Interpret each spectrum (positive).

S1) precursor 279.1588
s (> 33 %):
149.023 [C8H5O3+]
m (8–33 %):
234.136,233.133
w (≤ 8 %):
105.070 [C8H9+],117.070,91.054
ID: [M+H]+ of C16H22O4; a weak lead is Dibutyl phthalate, CCCCOC(=O)c1ccccc1C(=O)OCCCC or something close to it. Estimated probability 0.60. Observed at 4.5 min.
Chance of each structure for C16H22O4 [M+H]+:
  0.60 Dibutyl phthalate, CCCCOC(=O)c1ccccc1C(=O)OCCCC
  0.11 Diisobutyl phthalate, CC(C)COC(=O)c1ccccc1C(=O)OCC(C)C
  0.29 none of these

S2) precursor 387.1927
s (> 33 %):
331.130 [C18H15N6O+ (C4H8 lost)]
m (8–33 %):
175.015,387.193 [C22H23N6O+ precursor],275.068
w (≤ 8 %):
231.078
ID: Ion formula probably C22H23N6O+. This ion alone may not settle the call. Estimated probability 0.51. Observed at 4.5 min.

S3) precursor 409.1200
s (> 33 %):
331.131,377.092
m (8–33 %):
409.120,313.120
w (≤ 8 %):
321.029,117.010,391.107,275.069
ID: Reads as metal adduct ion. Estimated probability 0.80. Observed at 4.2 min.

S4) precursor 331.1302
s (> 33 %):
331.131 [C15H24O6P+ precursor],175.016 [C6H8O4P+]
m (8–33 %):
231.078 [C10H16O4P+],275.068 [C11H16O6P+ (C4H8 lost)]
w (≤ 8 %):
227.047 [C10H12O4P+],101.060 [C5H9O2+]
ID: Ion formula probably C15H24O6P+. Estimated probability 0.50. Observed at 4.5 min.
Chance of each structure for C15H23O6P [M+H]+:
  0.15 CCCCOP(=O)(OCC1(CO)COC1)Oc1ccccc1 (in silico)
  0.85 none of these

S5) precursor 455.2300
s (> 33 %):
331.130 [C18H15N6O+],387.193 [C22H23N6O+ (C3H4N2 lost)]
w (≤ 8 %):
437.297,137.155,197.215,204.770,144.864,371.950
ID: Ion formula probably C25H27N8O+. Estimated probability 0.66. Observed at 4.7 min.

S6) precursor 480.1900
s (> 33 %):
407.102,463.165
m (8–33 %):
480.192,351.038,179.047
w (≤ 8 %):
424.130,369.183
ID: Losses from the precursor: NH3 to 463.165. No formula scored well. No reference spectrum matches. Observed at 4.4 min.

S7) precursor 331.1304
s (> 33 %):
331.131 [C15H24O6P+ precursor],175.016 [C6H8O4P+]
m (8–33 %):
231.078 [C10H16O4P+],275.068 [C11H16O6P+ (C4H8 lost)]
w (≤ 8 %):
101.060 [C5H9O2+],227.047 [C10H12O4P+]
ID: Ion formula probably C15H24O6P+. Estimated probability 0.50. Observed at 4.6 min.
Chance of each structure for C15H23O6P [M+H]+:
  0.15 CCCCOP(=O)(OCC1(CO)COC1)Oc1ccccc1 (in silico)
  0.85 none of these

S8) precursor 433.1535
s (> 33 %):
433.154 [C19H31O7P2+ precursor],377.092 [C15H23O7P2+ (C4H8 lost)]
m (8–33 %):
321.029 [C11H15O7P2+],117.010,147.021 [C5H8O3P+]
w (≤ 8 %):
244.998 [C5H11O7P2+],347.081 [C14H21O6P2+ (C5H10O lost)],175.016 [C6H8O4P+],165.031 [C5H10O4P+],241.063
ID: Ion formula probably C19H31O7P2+. Estimated probability 0.54. Observed at 4.3 min.
Chance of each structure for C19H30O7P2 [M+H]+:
  0.16 CC(C)(C)c1ccc(OP2(=O)OCC3(COP(=O)(O)C3)CO2)c(C(C)(C)C)c1 (in silico)
  0.84 none of these

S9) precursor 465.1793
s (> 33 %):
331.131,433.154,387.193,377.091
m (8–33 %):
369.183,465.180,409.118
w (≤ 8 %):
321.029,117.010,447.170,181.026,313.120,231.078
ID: Losses from the precursor: CH4O to 433.154, C4H8 to 409.118. Tentative formulas, best first: C20H35O8P2+ (score 0.80, explains 100%). If right, neutral C20H34O8P2, [M+H]+. Assuming C20H35O8P2+: fragment formulas: 447.170 C20H33O7P2+, 433.154 C19H31O7P2+, 409.118 C16H27O8P2+, 377.091 C15H23O7P2+, 369.183 C19H30O5P+, 321.029 C11H15O7P2+, 313.120 C15H22O5P+, 181.026 C5H10O5P+. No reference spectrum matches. Observed at 4.4 min.

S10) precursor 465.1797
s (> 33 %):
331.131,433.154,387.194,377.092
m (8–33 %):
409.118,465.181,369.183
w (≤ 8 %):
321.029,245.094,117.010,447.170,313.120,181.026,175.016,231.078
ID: Losses from the precursor: CH4O to 433.154, C4H8 to 409.118. Tentative formulas, best first: C20H35O8P2+ (score 0.81, explains 100%). If right, neutral C20H34O8P2, [M+H]+. Assuming C20H35O8P2+: main product ions: 447.170 C20H33O7P2+, 433.154 C19H31O7P2+, 409.118 C16H27O8P2+, 377.092 C15H23O7P2+, 369.183 C19H30O5P+, 321.029 C11H15O7P2+, 313.120 C15H22O5P+, 245.094 C11H18O4P+, 181.026 C5H10O5P+. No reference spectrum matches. Observed at 4.6 min.

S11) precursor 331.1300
s (> 33 %):
331.131 [C15H24O6P+ precursor],175.016 [C6H8O4P+]
m (8–33 %):
231.078 [C10H16O4P+],275.068 [C11H16O6P+ (C4H8 lost)]
w (≤ 8 %):
227.047 [C10H12O4P+],101.060 [C5H9O2+]
ID: Ion formula probably C15H24O6P+. Estimated probability 0.50. Observed at 4.3 min.
Chance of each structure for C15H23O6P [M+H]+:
  0.15 CCCCOP(=O)(OCC1(CO)COC1)Oc1ccccc1 (in silico)
  0.85 none of these

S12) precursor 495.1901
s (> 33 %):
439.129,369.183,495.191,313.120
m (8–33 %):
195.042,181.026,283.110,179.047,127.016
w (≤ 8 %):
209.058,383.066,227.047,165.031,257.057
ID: Losses from the precursor: C4H8 to 439.129. Tentative formulas, best first: C21H37O9P2+ (score 0.84, explains 100%). If right, neutral C21H36O9P2, [M+H]+. Assuming C21H37O9P2+: peaks explained: 439.129 C17H29O9P2+, 383.066 C13H21O9P2+, 369.183 C19H30O5P+, 313.120 C15H22O5P+, 283.110 C14H20O4P+, 227.047 C10H12O4P+, 209.058 C7H14O5P+, 195.042 C6H12O5P+, 181.026 C5H10O5P+, 179.047 C6H12O4P+, 127.016 C2H8O4P+. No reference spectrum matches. Observed at 4.4 min.

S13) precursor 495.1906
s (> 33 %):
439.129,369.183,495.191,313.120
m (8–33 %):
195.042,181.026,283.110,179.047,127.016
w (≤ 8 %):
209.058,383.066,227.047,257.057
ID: Losses from the precursor: C4H8 to 439.129. Tentative formulas, best first: C21H37O9P2+ (score 0.81, explains 100%). If right, neutral C21H36O9P2, [M+H]+. Assuming C21H37O9P2+: fragment formulas: 439.129 C17H29O9P2+, 383.066 C13H21O9P2+, 369.183 C19H30O5P+, 313.120 C15H22O5P+, 283.110 C14H20O4P+, 227.047 C10H12O4P+, 209.058 C7H14O5P+, 195.042 C6H12O5P+, 181.026 C5H10O5P+, 179.047 C6H12O4P+, 127.016 C2H8O4P+. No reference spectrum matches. Observed at 4.6 min.

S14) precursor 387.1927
s (> 33 %):
331.131 [C18H15N6O+ (C4H8 lost)]
m (8–33 %):
175.016,387.194 [C22H23N6O+ precursor],275.068
w (≤ 8 %):
231.078
ID: Ion formula probably C22H23N6O+. This ion alone may not settle the call. Estimated probability 0.53. Observed at 4.6 min.

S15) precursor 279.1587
s (> 33 %):
149.023 [C8H5O3+]
w (≤ 8 %):
223.075
ID: [M+H]+ of C16H22O4; a weak lead is Dibutyl phthalate, CCCCOC(=O)c1ccccc1C(=O)OCCCC or something close to it. Likely class: Benzene and substituted derivatives. Estimated probability 0.51. Observed at 4.7 min.
Chance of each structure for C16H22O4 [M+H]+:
  0.51 Dibutyl phthalate, CCCCOC(=O)c1ccccc1C(=O)OCCCC
  0.07 Diisobutyl phthalate, CC(C)COC(=O)c1ccccc1C(=O)OCC(C)C
  0.05 MEHP, CCCCC(CC)COC(=O)c1ccccc1C(=O)O
  0.37 none of these

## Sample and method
Organism or sample type: Homo sapiens
Instrument: LTQ Velos ETD
Study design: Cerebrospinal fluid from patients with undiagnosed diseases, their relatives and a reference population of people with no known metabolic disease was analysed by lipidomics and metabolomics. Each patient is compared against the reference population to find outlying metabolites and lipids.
Sample metadata: material: cerebrospinal fluid; method: LC-MS/MS lipidomics, positive mode; clinical group: reference population, no known metabolic disease
Project: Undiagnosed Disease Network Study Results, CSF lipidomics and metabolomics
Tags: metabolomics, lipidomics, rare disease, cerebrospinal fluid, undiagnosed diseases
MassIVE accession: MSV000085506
